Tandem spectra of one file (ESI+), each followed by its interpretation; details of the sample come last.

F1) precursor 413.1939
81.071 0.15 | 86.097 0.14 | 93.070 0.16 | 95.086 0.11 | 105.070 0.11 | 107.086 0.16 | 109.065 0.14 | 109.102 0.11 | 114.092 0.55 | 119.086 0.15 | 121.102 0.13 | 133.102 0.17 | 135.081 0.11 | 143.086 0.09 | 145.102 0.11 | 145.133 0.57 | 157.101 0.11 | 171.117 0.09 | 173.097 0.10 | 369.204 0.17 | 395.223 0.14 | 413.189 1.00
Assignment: Small ions: 119.086 C9H11+, 114.092 C6H12NO+, 107.086 C8H11+, 93.070 C7H9+, 81.071 C6H9+. Retention time: 9.0 min.

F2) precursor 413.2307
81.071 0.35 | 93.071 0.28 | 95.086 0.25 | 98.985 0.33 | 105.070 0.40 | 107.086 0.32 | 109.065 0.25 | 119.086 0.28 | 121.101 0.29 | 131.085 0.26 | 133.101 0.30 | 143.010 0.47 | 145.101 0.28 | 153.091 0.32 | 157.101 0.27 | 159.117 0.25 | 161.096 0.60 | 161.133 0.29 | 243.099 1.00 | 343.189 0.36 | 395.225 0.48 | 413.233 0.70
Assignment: Small ions: 161.133 C12H17+, 119.086 C9H11+, 107.086 C8H11+, 105.070 C8H9+, 81.071 C6H9+. Retention time: 9.4 min.

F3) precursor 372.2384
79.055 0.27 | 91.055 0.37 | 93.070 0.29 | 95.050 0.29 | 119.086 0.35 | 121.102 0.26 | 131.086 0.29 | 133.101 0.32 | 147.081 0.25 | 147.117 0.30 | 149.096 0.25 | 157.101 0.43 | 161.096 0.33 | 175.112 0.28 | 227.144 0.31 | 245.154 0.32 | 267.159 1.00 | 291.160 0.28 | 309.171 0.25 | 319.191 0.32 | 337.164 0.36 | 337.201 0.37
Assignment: C19H34NO6+; most likely C19H30O6 as [M+NH4]+. No structure assigned. Retention time: 7.2 min.

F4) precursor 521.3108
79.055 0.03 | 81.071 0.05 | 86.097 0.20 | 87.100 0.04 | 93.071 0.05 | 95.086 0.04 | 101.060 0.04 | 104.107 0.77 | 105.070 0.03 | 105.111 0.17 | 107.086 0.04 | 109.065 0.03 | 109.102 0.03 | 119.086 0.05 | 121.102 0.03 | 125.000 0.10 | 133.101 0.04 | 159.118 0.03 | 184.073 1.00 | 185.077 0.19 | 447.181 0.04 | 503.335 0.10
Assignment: Small ions: 119.086 C9H11+, 104.107 C5H14NO+, 93.071 C7H9+, 86.097 C5H12N+, 81.071 C6H9+. Retention time: 10.1 min.

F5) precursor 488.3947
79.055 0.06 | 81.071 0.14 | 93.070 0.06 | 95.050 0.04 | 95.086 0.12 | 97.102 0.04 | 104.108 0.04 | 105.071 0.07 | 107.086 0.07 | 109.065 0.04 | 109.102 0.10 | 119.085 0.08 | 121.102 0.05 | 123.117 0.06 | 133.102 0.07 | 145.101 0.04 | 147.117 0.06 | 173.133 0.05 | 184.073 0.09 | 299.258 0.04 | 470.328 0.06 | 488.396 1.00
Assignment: Small ions: 109.102 C8H13+, 107.086 C8H11+, 105.071 C8H9+, 95.086 C7H11+, 81.071 C6H9+. Candidate ion formulas, none certain: C27H54NO6+ (score 0.82, explains 82%). Retention time: 10.2 min.

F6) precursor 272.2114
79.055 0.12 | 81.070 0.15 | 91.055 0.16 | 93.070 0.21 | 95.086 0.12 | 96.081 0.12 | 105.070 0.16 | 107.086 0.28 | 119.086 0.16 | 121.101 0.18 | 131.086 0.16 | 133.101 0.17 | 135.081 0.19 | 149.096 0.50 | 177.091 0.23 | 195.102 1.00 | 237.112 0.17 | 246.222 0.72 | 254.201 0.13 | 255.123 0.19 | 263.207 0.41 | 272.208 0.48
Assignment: Precursor loses H2O to 254.201. Small ions: 131.086 C10H11+, 119.086 C9H11+, 107.086 C8H11+, 93.070 C7H9+, 91.055 C7H7+. Retention time: 5.8 min.

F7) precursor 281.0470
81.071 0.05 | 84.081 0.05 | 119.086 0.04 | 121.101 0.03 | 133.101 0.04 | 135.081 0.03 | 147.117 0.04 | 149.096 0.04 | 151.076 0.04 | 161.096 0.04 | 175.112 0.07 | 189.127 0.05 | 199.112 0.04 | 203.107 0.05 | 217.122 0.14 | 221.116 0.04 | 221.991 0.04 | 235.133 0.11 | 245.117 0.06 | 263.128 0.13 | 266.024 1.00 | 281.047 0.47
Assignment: Small ions: 81.071 C6H9+. Retention time: 5.5 min.

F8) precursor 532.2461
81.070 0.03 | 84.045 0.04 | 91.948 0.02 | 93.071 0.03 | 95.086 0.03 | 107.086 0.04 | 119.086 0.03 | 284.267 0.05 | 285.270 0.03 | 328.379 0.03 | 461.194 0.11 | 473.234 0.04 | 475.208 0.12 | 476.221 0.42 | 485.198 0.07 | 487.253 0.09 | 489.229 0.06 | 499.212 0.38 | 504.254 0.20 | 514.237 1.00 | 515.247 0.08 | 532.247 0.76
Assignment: Precursor loses H2O to 514.237, CO to 504.254. Candidate ion formulas, none certain: C28H39NO7P+ (score 0.75, explains 68%); C33H35NNaO4+ (score 0.22, explains 68%). If right, neutral C28H38NO7P, [M+H]+. Retention time: 11.4 min.

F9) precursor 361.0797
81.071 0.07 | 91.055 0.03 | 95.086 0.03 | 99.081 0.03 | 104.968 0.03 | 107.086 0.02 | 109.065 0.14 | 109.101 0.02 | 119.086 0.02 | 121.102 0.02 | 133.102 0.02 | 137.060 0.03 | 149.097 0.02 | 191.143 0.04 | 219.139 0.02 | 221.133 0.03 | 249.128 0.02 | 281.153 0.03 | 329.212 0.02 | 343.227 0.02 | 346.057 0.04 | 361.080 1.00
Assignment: Small ions: 109.065 C7H9O+, 99.081 C6H11O+, 95.086 C7H11+, 91.055 C7H7+, 81.071 C6H9+. Candidate ion formulas, none certain: C19H22BrO2+ (score 0.56, explains 80%); C13H18N2O8P+ (score 0.38, explains 67%). Retention time: 11.1 min.

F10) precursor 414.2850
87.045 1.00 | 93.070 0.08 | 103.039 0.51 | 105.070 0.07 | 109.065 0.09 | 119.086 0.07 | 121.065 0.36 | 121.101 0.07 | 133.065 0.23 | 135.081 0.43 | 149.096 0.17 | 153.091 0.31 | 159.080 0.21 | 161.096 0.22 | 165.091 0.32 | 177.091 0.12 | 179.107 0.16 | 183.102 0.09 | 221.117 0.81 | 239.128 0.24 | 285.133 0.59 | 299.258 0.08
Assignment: C22H40NO6+; most likely C22H36O6 as [M+NH4]+. No structure assigned. Retention time: 10.4 min.
Ranked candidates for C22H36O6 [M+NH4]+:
CC(C)(C)CC(C)(C)c1ccc(OCCOCCOCCOCC(=O)O)cc1 (in silico), p=0.11
2-[2-[2-[2-(4-octylphenoxy)ethoxy]ethoxy]ethoxy]acetic acid, CCCCCCCCc1ccc(OCCOCCOCCOCC(=O)O)cc1, p=0.08
CCCCCC(C)(C)c1ccc(OCCOCCOCCOCC(=O)O)cc1, p=0.05
none of these, p=0.76

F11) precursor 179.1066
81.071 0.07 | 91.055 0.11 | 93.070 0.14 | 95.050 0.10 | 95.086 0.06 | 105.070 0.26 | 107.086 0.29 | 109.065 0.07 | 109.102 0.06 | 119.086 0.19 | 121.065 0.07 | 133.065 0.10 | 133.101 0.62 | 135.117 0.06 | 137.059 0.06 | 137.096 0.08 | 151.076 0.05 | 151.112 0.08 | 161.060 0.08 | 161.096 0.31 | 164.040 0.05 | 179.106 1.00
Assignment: Precursor loses H2O to 161.096, CO to 151.112, C2H6O to 133.065, C2H4O2 to 119.086. C11H15O2+; most likely C11H14O2 as [M+H]+. No structure assigned. Retention time: 4.5 min.
Ranked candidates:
Loliolide, CC1(C)CC(O)CC2(C)OC(=O)C=C12 as [M+H-H2O]+, p=0.19
4a,7-dimethyl-6,8a-dihydro-5H-chromen-2-one, CC1=CC2OC(=O)C=CC2(C)CC1 as [M+H]+, p=0.04
none of these, p=0.77

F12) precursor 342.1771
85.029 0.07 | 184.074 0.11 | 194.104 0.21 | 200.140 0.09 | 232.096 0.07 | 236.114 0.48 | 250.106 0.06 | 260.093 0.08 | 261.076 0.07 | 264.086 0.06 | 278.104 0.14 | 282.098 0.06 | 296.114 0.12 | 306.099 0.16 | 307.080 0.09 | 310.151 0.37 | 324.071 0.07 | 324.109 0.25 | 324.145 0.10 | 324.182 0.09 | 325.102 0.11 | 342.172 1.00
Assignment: Precursor loses CH4O to 310.151. Small ions: 85.029 C4H5O2+. Retention time: 0.6 min.

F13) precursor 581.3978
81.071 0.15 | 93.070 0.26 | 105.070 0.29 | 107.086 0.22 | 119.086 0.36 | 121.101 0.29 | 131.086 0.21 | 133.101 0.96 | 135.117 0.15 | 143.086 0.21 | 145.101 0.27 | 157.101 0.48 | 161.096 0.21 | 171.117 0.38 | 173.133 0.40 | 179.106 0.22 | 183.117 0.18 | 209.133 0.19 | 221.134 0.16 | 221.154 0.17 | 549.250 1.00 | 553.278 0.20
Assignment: C40H53O3+; most likely C40H52O3 as [M+H]+. No structure assigned. Retention time: 11.5 min.

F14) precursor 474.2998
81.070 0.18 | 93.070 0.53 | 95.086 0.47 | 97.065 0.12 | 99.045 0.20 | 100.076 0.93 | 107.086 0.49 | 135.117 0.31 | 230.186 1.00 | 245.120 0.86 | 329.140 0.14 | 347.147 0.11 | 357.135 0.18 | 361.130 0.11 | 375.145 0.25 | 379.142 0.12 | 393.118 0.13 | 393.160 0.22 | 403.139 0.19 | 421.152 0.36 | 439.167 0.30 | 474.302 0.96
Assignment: Small ions: 107.086 C8H11+, 100.076 C5H10NO+, 99.045 C5H7O2+, 95.086 C7H11+, 93.070 C7H9+. Retention time: 4.3 min.

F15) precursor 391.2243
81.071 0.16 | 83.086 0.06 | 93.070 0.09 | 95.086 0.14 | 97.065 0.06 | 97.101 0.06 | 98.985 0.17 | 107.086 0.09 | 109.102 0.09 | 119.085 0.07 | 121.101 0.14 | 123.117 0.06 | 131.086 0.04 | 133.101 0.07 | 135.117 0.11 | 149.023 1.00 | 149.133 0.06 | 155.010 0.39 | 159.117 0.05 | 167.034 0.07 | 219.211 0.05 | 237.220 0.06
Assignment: Tentative composition C24H32NaO3+. Another ion of the same compound would help confirm this. Retention time: 10.3 min.

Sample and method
Source given for the study: environmental samples
Acquired on: Q Exactive
Preparation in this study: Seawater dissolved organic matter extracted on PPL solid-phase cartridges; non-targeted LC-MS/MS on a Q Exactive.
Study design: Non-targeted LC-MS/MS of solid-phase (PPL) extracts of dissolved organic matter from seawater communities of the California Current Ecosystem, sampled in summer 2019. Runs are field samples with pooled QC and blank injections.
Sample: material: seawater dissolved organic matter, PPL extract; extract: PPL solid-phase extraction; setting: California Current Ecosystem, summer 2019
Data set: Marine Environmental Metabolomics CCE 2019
